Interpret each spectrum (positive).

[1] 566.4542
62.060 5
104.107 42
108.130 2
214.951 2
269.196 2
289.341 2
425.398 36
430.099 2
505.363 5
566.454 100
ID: Tentatively the lipid LPC O-22:0 (C30H64NO6P, [M+H]+). The spectrum may be mixed. Retention time: 6.3 min. Energy setting: 23.
Peaks:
62.060 C2H8NO+
104.107 C5H14NO+
425.398 C27H53O3+ (C3H12NO3P lost)
566.454 C30H65NO6P+ precursor

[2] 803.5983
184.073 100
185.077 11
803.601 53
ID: Probably PC 36:2;O, C44H84NO9P, as [M+H]+. What was isolated is the M+1 isotope of that ion. Retention time: 6.6 min. Energy setting: 23.

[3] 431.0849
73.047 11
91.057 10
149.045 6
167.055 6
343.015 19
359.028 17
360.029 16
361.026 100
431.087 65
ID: Reads as metal adduct ion. Retention time: 6.7 min. Energy setting: 23.

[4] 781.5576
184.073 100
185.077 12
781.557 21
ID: Tentatively the lipid PC 36:5 (C44H78NO8P, [M+H]+). What was isolated is the M+1 isotope of that ion. Retention time: 6.7 min. Energy setting: 23.

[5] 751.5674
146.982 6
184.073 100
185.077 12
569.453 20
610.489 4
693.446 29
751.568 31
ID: Probably PS O-34:0, C40H80NO9P, as [M+H]+. What was isolated is the M+1 isotope of that ion. Retention time: 6.8 min. Energy setting: 23.

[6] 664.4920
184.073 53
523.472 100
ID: The ion is C35H71NO8P+. Likely class: Glycerophospholipids. This scan alone may not settle the call. Retention time: 6.9 min. Energy setting: 23.
Peaks:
184.073 C5H15NO4P+
523.472 C33H63O4+ (C2H8NO4P lost)

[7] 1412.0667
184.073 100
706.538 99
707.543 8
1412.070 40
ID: Tentative composition C76H153N2O16P2+. Retention time: 6.9 min. Energy setting: 23.
Peaks:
184.073 C5H15NO4P+
1412.070 C76H153N2O16P2+ precursor

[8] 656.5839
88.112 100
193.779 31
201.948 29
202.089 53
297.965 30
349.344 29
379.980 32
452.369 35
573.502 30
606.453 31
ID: Tentative composition C39H78NO6+. This scan alone may not settle the call. Retention time: 7.0 min. Energy setting: 23.

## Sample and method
Organism or sample type: Homo sapiens
Mass spectrometer: Thermo Orbitrap Exploris 240
Study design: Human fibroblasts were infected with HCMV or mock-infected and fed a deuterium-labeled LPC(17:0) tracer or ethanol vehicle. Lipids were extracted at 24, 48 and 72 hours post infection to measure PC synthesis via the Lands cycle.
Sample: treatment: mock infection; material: cultured fibroblast cells; strain: HFF-hTERT fibroblasts; time: 24 hours post infection
Data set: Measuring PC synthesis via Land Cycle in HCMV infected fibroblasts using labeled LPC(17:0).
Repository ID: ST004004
